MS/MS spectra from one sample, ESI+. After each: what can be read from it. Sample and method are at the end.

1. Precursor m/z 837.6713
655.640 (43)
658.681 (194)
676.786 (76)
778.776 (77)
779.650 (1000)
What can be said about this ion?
Ion formula probably C50H94O7P+. This ion alone may not settle the call. Much of the strong signal is not assigned to this ion. Elutes at 3860 s.

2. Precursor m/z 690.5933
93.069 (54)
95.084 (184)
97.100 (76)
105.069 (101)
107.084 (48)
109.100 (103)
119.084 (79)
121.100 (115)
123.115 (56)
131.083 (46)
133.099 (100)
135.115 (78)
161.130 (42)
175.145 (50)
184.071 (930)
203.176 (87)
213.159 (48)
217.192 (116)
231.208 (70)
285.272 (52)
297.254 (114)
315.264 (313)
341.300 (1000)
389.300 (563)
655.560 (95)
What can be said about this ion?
Likely inorganic or metal-containing ion. A better scan would help confirm this. (p = 0.78). Elutes at 3803 s.

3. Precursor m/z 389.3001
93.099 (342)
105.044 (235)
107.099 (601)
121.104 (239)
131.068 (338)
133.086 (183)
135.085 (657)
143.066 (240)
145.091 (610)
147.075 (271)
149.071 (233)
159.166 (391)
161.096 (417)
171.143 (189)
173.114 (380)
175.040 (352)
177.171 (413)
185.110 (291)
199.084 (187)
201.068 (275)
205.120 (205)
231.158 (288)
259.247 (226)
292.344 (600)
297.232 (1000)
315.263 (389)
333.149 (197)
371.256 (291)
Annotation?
Small ions: 133.086 C6H13O3+, 105.044 C6H5N2+. Elutes at 3789 s.

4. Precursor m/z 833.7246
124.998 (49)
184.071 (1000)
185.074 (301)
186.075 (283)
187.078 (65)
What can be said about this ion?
Ion formula probably C46H98N4O6P+. This ion alone may not settle the call. (p = 0.52). Elutes at 4119 s.
Peak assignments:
184.071 C7H10N3O3+
124.998 C4HN2O3+

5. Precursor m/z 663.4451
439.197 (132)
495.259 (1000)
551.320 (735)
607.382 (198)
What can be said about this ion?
Ranked ion formulas (unconfirmed): C38H63O9+ 0.32. Neutral losses: C4H8 to 607.382. Elutes at 3945 s.

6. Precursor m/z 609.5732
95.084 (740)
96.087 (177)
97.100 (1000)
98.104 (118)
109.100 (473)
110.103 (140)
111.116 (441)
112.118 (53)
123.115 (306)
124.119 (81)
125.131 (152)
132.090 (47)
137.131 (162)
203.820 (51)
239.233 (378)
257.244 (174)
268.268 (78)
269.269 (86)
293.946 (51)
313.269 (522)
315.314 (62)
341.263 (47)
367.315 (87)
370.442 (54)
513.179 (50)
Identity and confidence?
Ion formula probably C39H75O4+. The selected precursor is its M+2 isotope peak. Elutes at 3917 s.

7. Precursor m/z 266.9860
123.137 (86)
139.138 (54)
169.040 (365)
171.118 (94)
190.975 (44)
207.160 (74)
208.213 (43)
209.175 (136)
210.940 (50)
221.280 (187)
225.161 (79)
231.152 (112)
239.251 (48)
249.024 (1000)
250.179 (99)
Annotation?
Likely inorganic or metal-containing ion. A better scan would help confirm this. (p = 0.78). Elutes at 3993 s.

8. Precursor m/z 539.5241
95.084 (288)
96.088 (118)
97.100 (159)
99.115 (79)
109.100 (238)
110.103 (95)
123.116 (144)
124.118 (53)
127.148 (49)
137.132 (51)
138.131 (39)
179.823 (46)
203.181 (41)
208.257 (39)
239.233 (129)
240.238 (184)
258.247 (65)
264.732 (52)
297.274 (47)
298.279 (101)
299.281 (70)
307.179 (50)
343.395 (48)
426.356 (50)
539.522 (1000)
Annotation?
Small ions: 137.132 C10H17+, 127.148 C9H19+. Elutes at 3804 s.

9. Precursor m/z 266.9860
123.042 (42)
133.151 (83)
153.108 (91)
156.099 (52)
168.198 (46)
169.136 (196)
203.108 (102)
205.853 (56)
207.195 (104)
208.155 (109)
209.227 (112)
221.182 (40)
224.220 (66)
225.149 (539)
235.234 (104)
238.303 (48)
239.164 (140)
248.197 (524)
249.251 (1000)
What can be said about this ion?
Likely inorganic or metal-containing ion. A better scan would help confirm this. (p = 0.78). Elutes at 3896 s.

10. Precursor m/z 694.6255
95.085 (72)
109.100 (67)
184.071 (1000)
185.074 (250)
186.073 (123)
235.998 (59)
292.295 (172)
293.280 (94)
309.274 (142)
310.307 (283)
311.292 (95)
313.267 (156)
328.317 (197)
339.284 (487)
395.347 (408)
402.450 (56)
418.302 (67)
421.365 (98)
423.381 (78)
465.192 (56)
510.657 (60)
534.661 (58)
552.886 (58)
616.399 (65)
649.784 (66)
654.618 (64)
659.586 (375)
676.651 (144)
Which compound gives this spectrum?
Neutral losses: H2O + NH3 to 659.586. Small ions: 95.085 C7H11+. Elutes at 3924 s.

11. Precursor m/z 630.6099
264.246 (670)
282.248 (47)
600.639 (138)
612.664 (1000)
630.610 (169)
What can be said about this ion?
Likely inorganic or metal-containing ion. A better scan would help confirm this. (p = 0.78). Elutes at 3827 s.

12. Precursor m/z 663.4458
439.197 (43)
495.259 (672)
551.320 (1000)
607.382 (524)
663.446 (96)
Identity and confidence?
Ranked ion formulas (unconfirmed): C38H63O9+ 0.59. The first would be C38H62O9 as [M+H]+. If C38H63O9+: assigned ions: 607.382 C34H55O9+, 551.320 C30H47O9+, 495.259 C26H39O9+, 439.197 C22H31O9+. Neutral losses: C4H8 to 607.382. Elutes at 3784 s.

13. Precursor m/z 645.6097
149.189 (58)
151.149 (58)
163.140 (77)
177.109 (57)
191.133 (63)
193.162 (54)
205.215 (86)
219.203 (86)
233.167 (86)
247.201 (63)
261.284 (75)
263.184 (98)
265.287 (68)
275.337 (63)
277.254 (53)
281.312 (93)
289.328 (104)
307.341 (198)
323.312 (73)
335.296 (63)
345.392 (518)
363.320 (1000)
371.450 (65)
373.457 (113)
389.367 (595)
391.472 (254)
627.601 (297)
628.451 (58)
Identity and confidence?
Neutral losses: H2O to 627.601. Small ions: 151.149 C11H19+. Elutes at 4017 s.

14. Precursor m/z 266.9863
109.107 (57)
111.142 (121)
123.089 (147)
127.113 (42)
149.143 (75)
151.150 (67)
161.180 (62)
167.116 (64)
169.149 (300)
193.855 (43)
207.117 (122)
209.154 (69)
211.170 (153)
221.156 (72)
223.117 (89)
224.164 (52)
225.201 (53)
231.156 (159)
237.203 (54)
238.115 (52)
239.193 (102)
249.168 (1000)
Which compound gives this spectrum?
Likely inorganic or metal-containing ion. A better scan would help confirm this. (p = 0.78). Elutes at 4103 s.

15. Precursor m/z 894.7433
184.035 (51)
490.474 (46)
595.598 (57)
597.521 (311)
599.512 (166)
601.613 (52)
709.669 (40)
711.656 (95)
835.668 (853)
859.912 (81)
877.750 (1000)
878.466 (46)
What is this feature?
Ion formula probably C57H98NO6+. The selected precursor is its M+2 isotope peak. (p = 0.84). Elutes at 4112 s.

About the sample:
Species: Homo sapiens
Acquired on: LTQ Orbitrap Velos
Sample: method: lipidomics LC-MS/MS, positive mode, C18 column, LTQ Orbitrap Velos; extract: MPLEx chloroform/methanol, organic phase (lipids); treatment: mock infection; strain: Calu-3; time: 24 h; material: cultured lung cells, lipid extract
Study: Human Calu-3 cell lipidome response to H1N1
